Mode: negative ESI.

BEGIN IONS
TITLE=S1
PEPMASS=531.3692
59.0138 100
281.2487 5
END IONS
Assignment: Ion C32H51O6-, likely [M-H]- of C32H52O6; structure open. CE 27.5.
Fragment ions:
- 281.2487 C18H33O2-
- 59.0138 C2H3O2-

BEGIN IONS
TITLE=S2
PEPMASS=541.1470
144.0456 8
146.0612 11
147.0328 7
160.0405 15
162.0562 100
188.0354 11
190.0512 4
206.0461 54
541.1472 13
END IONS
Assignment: Formula candidates: C26H25N2O11- (93% of fragment height). CE 27.5.

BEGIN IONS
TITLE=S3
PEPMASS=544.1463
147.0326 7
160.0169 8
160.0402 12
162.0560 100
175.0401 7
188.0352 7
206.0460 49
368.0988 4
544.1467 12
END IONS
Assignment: Best ion formula, uncertain: C27H22N5O8-. CE 27.5.
Fragment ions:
- 544.1467 C27H22N5O8- precursor
- 368.0988 C17H14N5O5-
- 188.0352 C10H6NO3-
- 175.0401 C10H7O3-
- 162.0560 C9H8NO2-
- 160.0402 C9H6NO2-

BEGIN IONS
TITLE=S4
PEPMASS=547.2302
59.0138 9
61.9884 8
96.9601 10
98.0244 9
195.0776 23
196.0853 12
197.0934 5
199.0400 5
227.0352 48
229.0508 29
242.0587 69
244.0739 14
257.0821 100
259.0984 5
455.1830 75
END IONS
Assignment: Low-mass fragments fit 98.0244 C4H4NO2-, 59.0138 C2H3O2-. Formula candidates: C27H35N2O10- (91% of fragment height); C28H39N2O5S2- (95% of fragment height). CE 27.5.

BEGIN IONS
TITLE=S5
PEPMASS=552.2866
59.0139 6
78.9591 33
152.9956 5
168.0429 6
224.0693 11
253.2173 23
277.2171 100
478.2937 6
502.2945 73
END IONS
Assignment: A weak lead: LPC 18:3, C26H48NO7P, [M+Cl]-. CE 27.5.
Fragment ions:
- 277.2171 C18H29O2-
- 253.2173 C16H29O2-
- 59.0139 C2H3O2-

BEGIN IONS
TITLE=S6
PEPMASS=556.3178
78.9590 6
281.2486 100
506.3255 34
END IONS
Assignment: A weak lead: LPC 18:1, C26H52NO7P, [M+Cl]-. CE 27.5.
Fragment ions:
- 281.2486 C18H33O2-

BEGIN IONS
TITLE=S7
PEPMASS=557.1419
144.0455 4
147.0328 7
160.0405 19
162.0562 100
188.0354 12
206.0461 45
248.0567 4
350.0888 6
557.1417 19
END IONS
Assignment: Formula candidates: C26H25N2O12- (95% of fragment height). CE 27.5.

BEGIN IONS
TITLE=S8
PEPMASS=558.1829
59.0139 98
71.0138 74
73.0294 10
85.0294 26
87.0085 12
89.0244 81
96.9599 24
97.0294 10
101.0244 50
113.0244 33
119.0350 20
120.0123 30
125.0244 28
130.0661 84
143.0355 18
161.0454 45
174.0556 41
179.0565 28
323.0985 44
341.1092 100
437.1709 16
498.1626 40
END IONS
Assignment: [M+CH3COO]- of C22H29NO12; a weak lead is O=C(Cc1c[nH]c2ccccc12)OC1C(O)C(O)C(O)C(OC2OC(CO)C(O)C(O)C2O)C1O or something close to it. CE 27.5.
Chance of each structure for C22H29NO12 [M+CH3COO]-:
- O=C(Cc1c[nH]c2ccccc12)OCC1OC(OC2(CO)OC(CO)C(O)C2O)C(O)C(O)C1O, p=0.24
- O=C(Cc1c[nH]c2ccccc12)OC1C(O)C(O)C(O)C(OC2OC(CO)C(O)C(O)C2O)C1O, p=0.08
- none of these, p=0.68
Fragment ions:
- 498.1626 C22H28NO12-
- 341.1092 C12H21O11-
- 323.0985 C12H19O10-
- 179.0565 C6H11O6-
- 174.0556 C10H8NO2-
- 161.0454 C6H9O5-
- 143.0355 C6H7O4-
- 130.0661 C9H8N-
- 125.0244 C6H5O3-
- 119.0350 C4H7O4-
- 113.0244 C5H5O3-
- 101.0244 C4H5O3-
- 97.0294 C5H5O2-
- 89.0244 C3H5O3-
- 87.0085 C3H3O3-
- 85.0294 C4H5O2-
- 73.0294 C3H5O2-
- 71.0138 C3H3O2-
- 59.0139 C2H3O2-

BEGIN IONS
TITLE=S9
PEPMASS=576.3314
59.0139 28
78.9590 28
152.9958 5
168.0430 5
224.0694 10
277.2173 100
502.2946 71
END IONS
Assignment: Ion C28H51NO9P-, likely [M+CH3COO]- of C26H48NO7P; structure open. Class: Glycerophospholipids. CE 27.5.
Fragment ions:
- 502.2946 C25H45NO7P-
- 277.2173 C18H29O2-
- 224.0694 C7H15NO5P-
- 168.0430 C4H11NO4P-
- 152.9958 C3H6O5P-
- 78.9590 O3P-
- 59.0139 C2H3O2-

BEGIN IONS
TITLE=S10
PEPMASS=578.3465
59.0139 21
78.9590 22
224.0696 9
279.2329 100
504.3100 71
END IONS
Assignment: A weak lead: LPC 18:2, C26H50NO7P, [M+CH3COO]-. CE 27.5.
Fragment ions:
- 504.3100 C25H47NO7P-
- 279.2329 C18H31O2-
- 224.0696 C7H15NO5P-
- 78.9590 O3P-
- 59.0139 C2H3O2-

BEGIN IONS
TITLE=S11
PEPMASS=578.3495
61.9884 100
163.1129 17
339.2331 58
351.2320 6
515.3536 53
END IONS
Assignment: Low-mass fragments fit 163.1129 C11H15O-. Formula candidates: C35H48NO6- (88% of fragment height). CE 27.5.

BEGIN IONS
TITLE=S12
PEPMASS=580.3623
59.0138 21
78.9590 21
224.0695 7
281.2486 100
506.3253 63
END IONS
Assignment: A weak lead: LPC 18:1, C26H52NO7P, [M+CH3COO]-. CE 27.5.
Fragment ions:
- 506.3253 C25H49NO7P-
- 281.2486 C18H33O2-
- 224.0695 C7H15NO5P-
- 78.9590 O3P-
- 59.0138 C2H3O2-

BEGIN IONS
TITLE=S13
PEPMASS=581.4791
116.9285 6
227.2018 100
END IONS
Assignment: Best ion formula, uncertain: C35H65O6-. CE 27.5.
Fragment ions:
- 227.2018 C14H27O2-

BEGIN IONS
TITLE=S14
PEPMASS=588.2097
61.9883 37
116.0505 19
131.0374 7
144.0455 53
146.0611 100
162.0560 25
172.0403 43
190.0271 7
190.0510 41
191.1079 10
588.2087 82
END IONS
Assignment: Low-mass fragments fit 116.0505 C8H6N-. Formula candidates: C29H34NO12- (95% of fragment height). CE 27.5.

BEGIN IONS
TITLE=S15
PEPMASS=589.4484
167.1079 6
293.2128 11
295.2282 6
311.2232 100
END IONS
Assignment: Formula candidates: C36H61O6- (85% of fragment height). Top candidate: [M-H]- of C36H62O6. Under C36H61O6-: assigned ions: 311.2232 C18H31O4-, 295.2282 C18H31O3-, 293.2128 C18H29O3-, 167.1079 C10H15O2-. CE 27.5.

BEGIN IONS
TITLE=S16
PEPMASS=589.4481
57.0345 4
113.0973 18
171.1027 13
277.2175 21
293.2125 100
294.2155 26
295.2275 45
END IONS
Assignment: Low-mass fragments fit 171.1027 C9H15O3-, 113.0973 C7H13O-. CE 27.5.

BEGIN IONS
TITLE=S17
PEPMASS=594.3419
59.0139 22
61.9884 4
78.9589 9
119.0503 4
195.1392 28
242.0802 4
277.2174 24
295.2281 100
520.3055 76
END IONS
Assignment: A weak lead: LPC 18:2;O, C26H50NO8P, [M+CH3COO]-. CE 27.5.
Fragment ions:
- 520.3055 C25H47NO8P-
- 295.2281 C18H31O3-
- 277.2174 C18H29O2-
- 242.0802 C7H17NO6P-
- 195.1392 C12H19O2-
- 119.0503 C8H7O-
- 78.9589 O3P-
- 59.0139 C2H3O2-

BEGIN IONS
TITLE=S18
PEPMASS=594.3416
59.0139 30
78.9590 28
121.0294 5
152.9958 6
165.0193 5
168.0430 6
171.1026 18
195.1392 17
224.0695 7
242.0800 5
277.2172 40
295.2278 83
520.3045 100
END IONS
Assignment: A weak lead: LPC 18:2;O, C26H50NO8P, [M+CH3COO]-. CE 27.5.
Fragment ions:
- 520.3045 C25H47NO8P-
- 295.2278 C18H31O3-
- 277.2172 C18H29O2-
- 242.0800 C7H17NO6P-
- 224.0695 C7H15NO5P-
- 195.1392 C12H19O2-
- 171.1026 C9H15O3-
- 168.0430 C4H11NO4P-
- 165.0193 C8H5O4-
- 152.9958 C3H6O5P-
- 121.0294 C7H5O2-
- 78.9590 O3P-
- 59.0139 C2H3O2-

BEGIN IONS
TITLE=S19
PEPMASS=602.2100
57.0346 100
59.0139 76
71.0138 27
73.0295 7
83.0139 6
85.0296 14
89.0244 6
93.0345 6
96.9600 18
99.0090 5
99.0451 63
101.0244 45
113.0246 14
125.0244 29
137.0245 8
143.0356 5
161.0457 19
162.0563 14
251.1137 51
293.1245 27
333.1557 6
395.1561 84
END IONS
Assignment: Best ion formula, uncertain: C26H36NO15-. CE 27.5.
Fragment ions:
- 395.1561 C16H27O11-
- 333.1557 C15H25O8-
- 293.1245 C12H21O8-
- 251.1137 C10H19O7-
- 162.0563 C9H8NO2-
- 161.0457 C6H9O5-
- 143.0356 C6H7O4-
- 137.0245 C7H5O3-
- 125.0244 C6H5O3-
- 113.0246 C5H5O3-
- 101.0244 C4H5O3-
- 99.0451 C5H7O2-
- 99.0090 C4H3O3-
- 93.0345 C6H5O-
- 89.0244 C3H5O3-
- 85.0296 C4H5O2-
- 83.0139 C4H3O2-
- 73.0295 C3H5O2-
- 71.0138 C3H3O2-
- 59.0139 C2H3O2-
- 57.0346 C3H5O-

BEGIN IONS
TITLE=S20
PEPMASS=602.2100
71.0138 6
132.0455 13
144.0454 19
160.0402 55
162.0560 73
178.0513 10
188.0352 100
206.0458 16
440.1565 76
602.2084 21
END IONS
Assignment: Mass differences fit C6H10O5 to 440.1565. Formula candidates: C26H36NO15- (94% of fragment height). Under C26H36NO15-: fragment formulas: 440.1565 C20H26NO10-, 206.0458 C10H8NO4-, 188.0352 C10H6NO3-, 178.0513 C9H8NO3-, 162.0560 C9H8NO2-, 160.0402 C9H6NO2-, 144.0454 C9H6NO-, 132.0455 C8H6NO-, 71.0138 C3H3O2-. CE 27.5.

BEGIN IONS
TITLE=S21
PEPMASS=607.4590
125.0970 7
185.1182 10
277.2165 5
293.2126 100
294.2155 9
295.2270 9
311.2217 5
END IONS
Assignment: Low-mass fragments fit 125.0970 C8H13O-. Formula candidates: C36H63O7- (80% of fragment height). CE 27.5.

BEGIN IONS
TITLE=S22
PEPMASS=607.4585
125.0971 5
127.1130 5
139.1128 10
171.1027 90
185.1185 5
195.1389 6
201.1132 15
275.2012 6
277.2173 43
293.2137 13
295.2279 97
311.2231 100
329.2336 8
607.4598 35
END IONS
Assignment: Formula candidates: C36H63O7- (85% of fragment height). Under C36H63O7-: peaks explained: 329.2336 C18H33O5-, 311.2231 C18H31O4-, 295.2279 C18H31O3-, 277.2173 C18H29O2-, 275.2012 C18H27O2-, 201.1132 C10H17O4-, 195.1389 C12H19O2-, 185.1185 C10H17O3-, 171.1027 C9H15O3-, 139.1128 C9H15O-, 127.1130 C8H15O-, 125.0971 C8H13O-. CE 27.5.

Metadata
Source given for the study: Zea mays
Mass spectrometer: Q Exactive
Project: Reference metabolome of Zea mays, several tissues, redundant spectra removed
